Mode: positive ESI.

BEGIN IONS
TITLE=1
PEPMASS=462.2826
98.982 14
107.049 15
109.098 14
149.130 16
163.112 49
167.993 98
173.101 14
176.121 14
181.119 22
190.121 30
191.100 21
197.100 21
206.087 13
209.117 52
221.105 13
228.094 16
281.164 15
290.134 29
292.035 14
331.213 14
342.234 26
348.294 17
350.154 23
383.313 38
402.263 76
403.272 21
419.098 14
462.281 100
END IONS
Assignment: Losses from the precursor: C2H4O2 to 402.263. By mass alone: 163.112 C11H15O+. Retention 7.0 min.

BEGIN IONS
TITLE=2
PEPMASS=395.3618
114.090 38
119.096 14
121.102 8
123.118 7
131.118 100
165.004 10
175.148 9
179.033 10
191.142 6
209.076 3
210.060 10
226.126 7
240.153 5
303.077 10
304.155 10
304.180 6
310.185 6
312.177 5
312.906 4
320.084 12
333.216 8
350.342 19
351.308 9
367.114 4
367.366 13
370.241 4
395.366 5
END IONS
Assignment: Tentative composition C24H47N2O2+. Retention 7.1 min.
Peak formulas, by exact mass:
  395.366 C24H47N2O2+ precursor
  367.366 C23H47N2O+ (CO lost)
  350.342 C23H44NO+ (CH3NO lost)
  191.142 C13H19O+
  175.148 C13H19+
  131.118 C6H15N2O+
  123.118 C9H15+
  114.090 C6H12NO+

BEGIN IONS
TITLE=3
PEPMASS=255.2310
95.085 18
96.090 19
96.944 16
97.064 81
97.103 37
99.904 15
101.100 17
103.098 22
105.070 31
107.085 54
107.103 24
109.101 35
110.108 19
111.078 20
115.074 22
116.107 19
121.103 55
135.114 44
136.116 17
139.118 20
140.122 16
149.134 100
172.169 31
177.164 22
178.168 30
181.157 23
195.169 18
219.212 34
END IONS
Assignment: The ion is C16H31O2+. Some main peaks are unassigned, so the spectrum may be mixed. Retention 7.2 min.

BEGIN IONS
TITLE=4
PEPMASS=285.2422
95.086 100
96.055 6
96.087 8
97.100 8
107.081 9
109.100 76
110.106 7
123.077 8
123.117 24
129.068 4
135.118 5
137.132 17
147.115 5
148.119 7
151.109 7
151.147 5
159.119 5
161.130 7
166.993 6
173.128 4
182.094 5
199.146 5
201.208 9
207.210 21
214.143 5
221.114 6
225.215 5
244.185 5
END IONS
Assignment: Likely formula C17H32O3 ([M+H]+, ion C17H33O3+). Retention 7.3 min.
Peak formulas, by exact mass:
  207.210 C15H27+ (C2H6O3 lost)
  151.147 C11H19+ (C6H14O3 lost)
  137.132 C10H17+ (C7H16O3 lost)
  123.117 C9H15+ (C8H18O3 lost)
  109.100 C8H13+ (C9H20O3 lost)
  97.100 C7H13+ (C10H20O3 lost)
  95.086 C7H11+ (C10H22O3 lost)

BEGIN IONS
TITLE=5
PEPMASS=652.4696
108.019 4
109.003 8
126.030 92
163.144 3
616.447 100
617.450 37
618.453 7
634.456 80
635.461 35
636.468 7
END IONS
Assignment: Likely formula C39H61N3O5 ([M+H]+, ion C39H62N3O5+). Retention 7.3 min.
Structure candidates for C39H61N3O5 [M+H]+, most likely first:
  0.08 CCCCCC1C=CC(CCCCC2CCC(c3ccc[nH]3)C3CC(CC4=CCNC(N)=C4)CC3(O)CCC(O)C2C(=O)O)C(O)C1
  0.05 CCCCCC1C=CC(CCCCCC(C(=O)O)C(O)C2CCC3C(CC4=CCNC(N)=C4)CC(Cc4ccc[nH]4)C3(O)C2)C(O)C1
  0.03 CCCCCC1C=CC(CCCCCC(C(=O)O)C(O)CCC2(O)CC(Cc3ccnc(N)c3)CC2Cc2cc(CC)c[nH]2)C(O)C1
  0.03 CCCCCC1C=CC(CCCCCC(C(=O)O)C(O)CCC2(O)CC(Cc3ccnc(N)c3)CC2CC2=NC=C(CC)C2)C(O)C1
  0.81 something else
Peak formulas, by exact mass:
  634.456 C39H60N3O4+ (H2O lost)
  616.447 C39H58N3O3+ (2 H2O lost)
  126.030 C4H4N3O2+
  109.003 C4HN2O2+
  108.019 C4H2N3O+

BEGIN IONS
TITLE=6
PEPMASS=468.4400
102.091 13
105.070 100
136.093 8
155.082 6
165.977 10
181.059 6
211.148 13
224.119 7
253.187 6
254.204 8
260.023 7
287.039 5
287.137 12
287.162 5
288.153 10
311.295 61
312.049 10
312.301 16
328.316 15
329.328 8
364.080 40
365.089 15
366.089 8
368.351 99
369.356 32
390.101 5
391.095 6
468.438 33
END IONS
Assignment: Tentative composition C29H58NO3+. Retention 7.4 min.
Peak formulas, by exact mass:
  468.438 C29H58NO3+ precursor
  368.351 C23H46NO2+ (C6H12O lost)
  311.295 C20H39O2+ (C9H19NO lost)
  105.070 C8H9+
  102.091 C5H12NO+

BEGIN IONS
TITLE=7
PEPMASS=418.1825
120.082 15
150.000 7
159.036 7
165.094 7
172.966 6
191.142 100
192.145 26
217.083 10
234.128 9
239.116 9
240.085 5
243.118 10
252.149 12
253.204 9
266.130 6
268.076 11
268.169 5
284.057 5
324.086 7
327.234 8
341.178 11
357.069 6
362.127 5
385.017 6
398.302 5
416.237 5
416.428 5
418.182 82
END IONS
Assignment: Ranked ion formulas (unconfirmed): C18H32N3O4S2+ (score 0.09, explains 83%). Retention 7.4 min.

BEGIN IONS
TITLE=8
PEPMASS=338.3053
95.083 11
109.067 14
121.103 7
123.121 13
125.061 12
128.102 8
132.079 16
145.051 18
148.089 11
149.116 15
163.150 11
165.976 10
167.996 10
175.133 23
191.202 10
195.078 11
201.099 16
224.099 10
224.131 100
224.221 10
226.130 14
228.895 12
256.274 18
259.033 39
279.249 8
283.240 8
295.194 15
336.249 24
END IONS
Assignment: Tentative composition C21H40NO2+. Some main peaks are unassigned, so the spectrum may be mixed. Retention 7.5 min.

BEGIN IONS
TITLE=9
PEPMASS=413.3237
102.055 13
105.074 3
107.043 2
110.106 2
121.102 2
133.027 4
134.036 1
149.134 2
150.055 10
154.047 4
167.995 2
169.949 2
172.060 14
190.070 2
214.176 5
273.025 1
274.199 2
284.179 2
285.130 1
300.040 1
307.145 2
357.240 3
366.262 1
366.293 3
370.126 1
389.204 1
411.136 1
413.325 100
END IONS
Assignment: By mass alone: 121.102 C9H13+, 102.055 C4H8NO2+. Retention 7.5 min.

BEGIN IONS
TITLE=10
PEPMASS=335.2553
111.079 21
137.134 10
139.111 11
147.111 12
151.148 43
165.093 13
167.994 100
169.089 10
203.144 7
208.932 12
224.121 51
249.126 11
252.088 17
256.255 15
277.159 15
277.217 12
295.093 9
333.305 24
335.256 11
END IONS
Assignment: By mass alone: 151.148 C11H19+. Retention 7.7 min.

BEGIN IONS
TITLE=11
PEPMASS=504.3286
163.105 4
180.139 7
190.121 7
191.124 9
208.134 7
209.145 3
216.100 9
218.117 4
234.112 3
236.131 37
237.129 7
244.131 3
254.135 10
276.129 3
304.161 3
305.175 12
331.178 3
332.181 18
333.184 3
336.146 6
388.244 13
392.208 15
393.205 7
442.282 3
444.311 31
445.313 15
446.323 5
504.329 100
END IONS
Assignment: Likely formula C27H47NO6 ([M+Na]+, ion C27H47NNaO6+). Retention 7.7 min.
Peak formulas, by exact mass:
  504.329 C27H47NNaO6+ precursor
  444.311 C27H42NO4+ (H5NaO2 lost)
  388.244 C21H35NNaO4+ (C6H12O2 lost)
  332.181 C17H27NNaO4+ (C10H20O2 lost)
  305.175 C18H25O4+ (C9H22NNaO2 lost)
  254.135 C11H21NNaO4+
  234.112 C13H16NO3+
  218.117 C13H16NO2+
  216.100 C11H15NNaO2+
  208.134 C12H18NO2+
  180.139 C11H18NO+

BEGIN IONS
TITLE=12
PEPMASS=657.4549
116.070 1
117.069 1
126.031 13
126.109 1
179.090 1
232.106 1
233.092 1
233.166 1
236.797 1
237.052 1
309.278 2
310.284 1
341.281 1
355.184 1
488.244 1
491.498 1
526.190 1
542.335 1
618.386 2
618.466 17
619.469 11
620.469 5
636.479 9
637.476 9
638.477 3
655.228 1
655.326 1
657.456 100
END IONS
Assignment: By mass alone: 117.069 C9H9+, 116.070 C5H10NO2+. Retention 7.8 min.

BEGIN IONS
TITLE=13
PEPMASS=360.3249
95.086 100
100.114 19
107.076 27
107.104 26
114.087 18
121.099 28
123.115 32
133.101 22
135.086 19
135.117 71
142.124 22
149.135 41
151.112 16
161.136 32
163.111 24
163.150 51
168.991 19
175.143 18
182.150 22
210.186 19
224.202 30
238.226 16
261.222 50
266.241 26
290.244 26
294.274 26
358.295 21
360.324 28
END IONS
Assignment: Tentative composition C24H42NO+. Some main peaks are unassigned, so the spectrum may be mixed. Retention 7.9 min.

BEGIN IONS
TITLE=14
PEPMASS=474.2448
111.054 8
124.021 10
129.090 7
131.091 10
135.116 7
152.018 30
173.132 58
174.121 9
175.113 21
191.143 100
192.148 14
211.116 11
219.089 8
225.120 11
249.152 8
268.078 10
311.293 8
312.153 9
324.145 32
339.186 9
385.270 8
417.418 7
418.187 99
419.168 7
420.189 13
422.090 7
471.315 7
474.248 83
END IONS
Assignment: By mass alone: 173.132 C13H17+, 135.116 C10H15+. Retention 8.0 min.

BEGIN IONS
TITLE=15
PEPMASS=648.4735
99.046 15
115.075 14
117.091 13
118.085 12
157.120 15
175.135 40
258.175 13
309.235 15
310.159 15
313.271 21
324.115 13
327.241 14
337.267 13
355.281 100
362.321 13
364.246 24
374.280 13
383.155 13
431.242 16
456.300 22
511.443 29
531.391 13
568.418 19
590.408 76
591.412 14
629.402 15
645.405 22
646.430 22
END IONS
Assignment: By mass alone: 118.085 C5H12NO2+. Retention 8.1 min.

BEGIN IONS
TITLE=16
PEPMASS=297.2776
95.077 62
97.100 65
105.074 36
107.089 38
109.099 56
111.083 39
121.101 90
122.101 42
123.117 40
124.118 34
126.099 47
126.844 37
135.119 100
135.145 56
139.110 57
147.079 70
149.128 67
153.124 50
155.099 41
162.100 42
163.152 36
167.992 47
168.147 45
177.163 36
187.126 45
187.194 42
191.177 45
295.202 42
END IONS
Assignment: Tentative composition C19H37O2+. Some main peaks are unassigned, so the spectrum may be mixed. Retention 8.1 min.

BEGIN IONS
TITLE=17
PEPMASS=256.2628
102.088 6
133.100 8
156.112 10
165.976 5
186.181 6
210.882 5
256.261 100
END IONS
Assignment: The ion is C16H34NO+. Possibly formed in the source. Retention 8.3 min.

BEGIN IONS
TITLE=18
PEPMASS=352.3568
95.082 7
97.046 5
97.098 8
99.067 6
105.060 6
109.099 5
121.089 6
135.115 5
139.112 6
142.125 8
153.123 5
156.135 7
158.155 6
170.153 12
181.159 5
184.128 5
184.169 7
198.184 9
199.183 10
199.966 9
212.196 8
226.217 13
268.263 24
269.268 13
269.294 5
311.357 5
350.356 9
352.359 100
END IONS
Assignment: [M+H]+ of C23H45NO; a weak lead is amylamine-C18:1, CCCCCCCCC=CCCCCCCCC(=O)NCCCCC or something close to it. Retention 8.3 min.

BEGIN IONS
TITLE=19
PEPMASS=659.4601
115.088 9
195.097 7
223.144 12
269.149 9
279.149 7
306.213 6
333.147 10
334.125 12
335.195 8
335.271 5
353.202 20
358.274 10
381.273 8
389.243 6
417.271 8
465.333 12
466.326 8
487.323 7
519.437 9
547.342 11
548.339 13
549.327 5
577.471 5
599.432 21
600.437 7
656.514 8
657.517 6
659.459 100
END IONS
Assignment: Tentative composition C36H64N2NaO7+. The call may need more than this one scan. Retention 8.6 min.
Peak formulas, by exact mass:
  659.459 C36H64N2NaO7+ precursor
  358.274 C23H36NO2+

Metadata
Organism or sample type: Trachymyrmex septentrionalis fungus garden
MS platform: maXis
Material: fungus garden
Extract: DCM:MeOH 2:1
Method: C18 UHPLC, maXis Q-TOF ESI
Dataset: 20180213 NSF FGA metadata MassIVE
MassIVE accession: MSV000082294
